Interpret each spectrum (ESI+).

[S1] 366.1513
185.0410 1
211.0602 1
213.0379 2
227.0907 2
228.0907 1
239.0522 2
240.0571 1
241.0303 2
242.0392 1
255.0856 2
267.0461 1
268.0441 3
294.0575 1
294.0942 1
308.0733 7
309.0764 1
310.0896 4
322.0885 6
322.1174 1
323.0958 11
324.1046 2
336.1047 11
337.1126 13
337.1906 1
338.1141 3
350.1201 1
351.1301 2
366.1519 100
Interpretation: Precursor loses C3H6 to 324.1046, C4H8 to 310.0896. Candidate ion formulas, none certain: C18H24NO7+ (87% of fragment height). Under C18H24NO7+: fragment formulas: 350.1201 C17H20NO7+, 336.1047 C16H18NO7+, 324.1046 C15H18NO7+, 322.0885 C15H16NO7+, 310.0896 C14H16NO7+, 308.0733 C14H14NO7+, 294.0942 C14H16NO6+, 294.0575 C13H12NO7+, 268.0441 C11H10NO7+, 267.0461 C12H11O7+, 255.0856 C12H15O6+, 241.0303 C10H9O7+, 239.0522 C11H11O6+, 227.0907 C11H15O5+, 213.0379 C9H9O6+, 211.0602 C10H11O5+. tR 11.5 min.

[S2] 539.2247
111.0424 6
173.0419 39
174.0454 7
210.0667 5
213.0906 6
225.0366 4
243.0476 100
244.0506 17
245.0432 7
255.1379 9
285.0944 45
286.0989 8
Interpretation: Tentative composition C34H35O4S+. tR 11.9 min.
Fragment ions: m/z 111.0424 C6H7O2+; m/z 173.0419 C11H9S+; m/z 225.0366 C14H9OS+; m/z 243.0476 C14H11O2S+; m/z 245.0432 C17H9S+; m/z 285.0944 C17H17O2S+

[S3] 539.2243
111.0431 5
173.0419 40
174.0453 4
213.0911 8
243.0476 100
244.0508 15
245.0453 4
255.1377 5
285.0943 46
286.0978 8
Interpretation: Tentative composition C34H35O4S+. tR 11.9 min.
Fragment ions: m/z 111.0431 C6H7O2+; m/z 173.0419 C11H9S+; m/z 243.0476 C14H11O2S+; m/z 285.0943 C17H17O2S+

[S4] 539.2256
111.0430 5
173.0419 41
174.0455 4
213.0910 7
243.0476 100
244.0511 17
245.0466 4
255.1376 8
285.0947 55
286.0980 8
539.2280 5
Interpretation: Tentative composition C34H35O4S+. tR 11.9 min.
Fragment ions: m/z 111.0430 C6H7O2+; m/z 173.0419 C11H9S+; m/z 243.0476 C14H11O2S+; m/z 285.0947 C17H17O2S+; m/z 539.2280 C34H35O4S+ precursor

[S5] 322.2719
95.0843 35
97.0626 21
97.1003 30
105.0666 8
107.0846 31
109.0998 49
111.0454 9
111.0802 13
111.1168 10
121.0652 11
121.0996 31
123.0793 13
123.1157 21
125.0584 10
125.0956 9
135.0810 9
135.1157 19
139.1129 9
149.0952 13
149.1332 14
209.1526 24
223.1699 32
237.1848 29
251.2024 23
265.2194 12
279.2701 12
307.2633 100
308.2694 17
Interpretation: Tentative composition C18H37NNaO2+. This ion alone may not settle the call. tR 12.0 min.
Fragment ions: m/z 97.1003 C7H13+; m/z 107.0846 C8H11+; m/z 111.0802 C7H11O+; m/z 111.1168 C8H15+; m/z 123.0793 C8H11O+ (C10H26NNaO lost); m/z 123.1157 C9H15+ (C9H22NNaO2 lost); m/z 125.0956 C8H13O+ (C10H24NNaO lost); m/z 135.1157 C10H15+ (C8H22NNaO2 lost); m/z 149.1332 C11H17+ (C7H20NNaO2 lost)

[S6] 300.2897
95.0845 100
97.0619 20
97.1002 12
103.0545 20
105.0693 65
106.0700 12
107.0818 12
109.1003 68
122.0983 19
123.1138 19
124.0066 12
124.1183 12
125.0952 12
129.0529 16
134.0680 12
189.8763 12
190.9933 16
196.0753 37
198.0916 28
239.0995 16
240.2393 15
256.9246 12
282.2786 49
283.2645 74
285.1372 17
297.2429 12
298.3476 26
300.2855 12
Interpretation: Tentative composition C18H38NO2+. tR 12.0 min.

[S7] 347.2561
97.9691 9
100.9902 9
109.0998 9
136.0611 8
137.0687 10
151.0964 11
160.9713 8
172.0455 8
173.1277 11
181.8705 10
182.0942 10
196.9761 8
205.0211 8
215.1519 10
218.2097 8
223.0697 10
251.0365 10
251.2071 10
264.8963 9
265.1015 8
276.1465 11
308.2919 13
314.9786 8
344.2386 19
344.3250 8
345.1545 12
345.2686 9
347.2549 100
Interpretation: Tentative composition C20H36NaO3+. This ion alone may not settle the call. tR 12.1 min.

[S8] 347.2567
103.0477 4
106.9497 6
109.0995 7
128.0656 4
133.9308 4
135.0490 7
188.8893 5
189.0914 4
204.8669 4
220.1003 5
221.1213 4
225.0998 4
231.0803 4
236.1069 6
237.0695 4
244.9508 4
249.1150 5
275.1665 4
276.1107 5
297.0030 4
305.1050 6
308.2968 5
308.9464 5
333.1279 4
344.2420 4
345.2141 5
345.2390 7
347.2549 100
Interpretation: Tentative composition C20H36NaO3+. This ion alone may not settle the call. tR 12.1 min.

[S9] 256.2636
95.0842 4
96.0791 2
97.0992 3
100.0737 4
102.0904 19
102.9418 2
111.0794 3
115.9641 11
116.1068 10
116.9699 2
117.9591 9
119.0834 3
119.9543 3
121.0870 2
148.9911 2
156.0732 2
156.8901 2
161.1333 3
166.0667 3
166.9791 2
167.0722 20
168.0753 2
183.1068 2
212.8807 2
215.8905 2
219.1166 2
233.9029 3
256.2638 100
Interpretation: Tentative composition C16H34NO+. This scan alone may not settle the call. tR 12.4 min.

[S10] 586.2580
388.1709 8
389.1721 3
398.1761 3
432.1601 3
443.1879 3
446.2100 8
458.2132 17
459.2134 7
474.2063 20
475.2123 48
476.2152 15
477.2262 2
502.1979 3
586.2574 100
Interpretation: Candidate ion formulas, none certain: C29H41NNaO10+ (97% of fragment height); C31H40NO10+ (94% of fragment height). tR 13.0 min.

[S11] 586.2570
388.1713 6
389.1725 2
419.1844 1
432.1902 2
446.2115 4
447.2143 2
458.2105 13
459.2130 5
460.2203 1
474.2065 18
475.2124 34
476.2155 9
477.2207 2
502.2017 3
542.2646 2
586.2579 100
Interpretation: Candidate ion formulas, none certain: C29H41NNaO10+ (100% of fragment height). tR 13.0 min.

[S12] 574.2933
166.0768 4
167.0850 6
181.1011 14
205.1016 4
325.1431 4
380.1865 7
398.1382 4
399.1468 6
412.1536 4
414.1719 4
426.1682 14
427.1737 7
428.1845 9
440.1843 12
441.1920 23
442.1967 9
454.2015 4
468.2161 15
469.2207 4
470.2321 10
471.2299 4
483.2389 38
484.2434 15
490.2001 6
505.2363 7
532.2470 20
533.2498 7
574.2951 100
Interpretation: Precursor loses C3H6 to 532.2470. Candidate ion formulas, none certain: C38H40NO4+ (100% of fragment height). tR 13.2 min.

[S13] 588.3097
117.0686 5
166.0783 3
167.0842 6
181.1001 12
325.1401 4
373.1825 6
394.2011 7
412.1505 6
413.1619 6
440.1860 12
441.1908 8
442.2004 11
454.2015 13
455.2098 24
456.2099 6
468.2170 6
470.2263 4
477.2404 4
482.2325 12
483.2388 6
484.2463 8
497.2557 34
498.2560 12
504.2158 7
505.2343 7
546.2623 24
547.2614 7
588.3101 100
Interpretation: Precursor loses C3H6 to 546.2623. Candidate ion formulas, none certain: C39H42NO4+ (96% of fragment height). tR 13.4 min.

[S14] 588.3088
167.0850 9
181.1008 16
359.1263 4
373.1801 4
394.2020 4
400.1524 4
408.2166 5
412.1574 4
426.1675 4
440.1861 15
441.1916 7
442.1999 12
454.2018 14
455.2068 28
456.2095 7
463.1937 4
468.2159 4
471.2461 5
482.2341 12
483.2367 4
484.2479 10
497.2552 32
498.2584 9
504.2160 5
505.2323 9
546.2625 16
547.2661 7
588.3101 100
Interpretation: Precursor loses C3H6 to 546.2625. Candidate ion formulas, none certain: C39H42NO4+ (100% of fragment height). tR 13.5 min.

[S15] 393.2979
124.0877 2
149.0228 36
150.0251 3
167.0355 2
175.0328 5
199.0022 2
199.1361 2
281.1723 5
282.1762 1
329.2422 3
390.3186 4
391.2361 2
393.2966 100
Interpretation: Tentative composition C24H41O4+. This scan alone may not settle the call. tR 14.4 min.
Fragment ions: m/z 149.0228 C8H5O3+; m/z 281.1723 C16H25O4+ (C8H16 lost); m/z 329.2422 C22H33O2+ (C2H8O2 lost); m/z 393.2966 C24H41O4+ precursor

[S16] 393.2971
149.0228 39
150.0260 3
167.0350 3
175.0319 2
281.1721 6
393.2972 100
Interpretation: Likely formula C22H42O4 ([M+Na]+, ion C22H42NaO4+). tR 14.4 min.

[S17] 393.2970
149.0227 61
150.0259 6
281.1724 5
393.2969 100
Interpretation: Likely formula C22H42O4 ([M+Na]+, ion C22H42NaO4+). tR 14.4 min.

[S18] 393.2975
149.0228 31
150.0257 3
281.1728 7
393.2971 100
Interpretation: Likely formula C22H42O4 ([M+Na]+, ion C22H42NaO4+). tR 14.5 min.

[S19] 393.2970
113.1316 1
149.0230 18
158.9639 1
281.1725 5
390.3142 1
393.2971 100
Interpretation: Likely formula C22H42O4 ([M+Na]+, ion C22H42NaO4+). tR 14.7 min.

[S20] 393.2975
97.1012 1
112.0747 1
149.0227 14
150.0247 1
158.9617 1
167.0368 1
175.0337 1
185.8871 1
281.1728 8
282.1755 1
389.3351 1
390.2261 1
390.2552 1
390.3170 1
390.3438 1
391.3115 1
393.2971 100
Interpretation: Tentative composition C24H41O4+. This scan alone may not settle the call. tR 14.8 min.
Fragment ions: m/z 97.1012 C7H13+; m/z 149.0227 C8H5O3+; m/z 281.1728 C16H25O4+ (C8H16 lost); m/z 393.2971 C24H41O4+ precursor

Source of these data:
Source: Photorhabdus or Xenorhabdus
Instrument: impact
Preparation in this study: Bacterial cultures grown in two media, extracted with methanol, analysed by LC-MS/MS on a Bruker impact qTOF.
Extract: methanol
Method: Bruker impact qTOF LC-MS/MS
Material: bacterial culture extract
Data set: PhotoXeno Thai screen
Tags: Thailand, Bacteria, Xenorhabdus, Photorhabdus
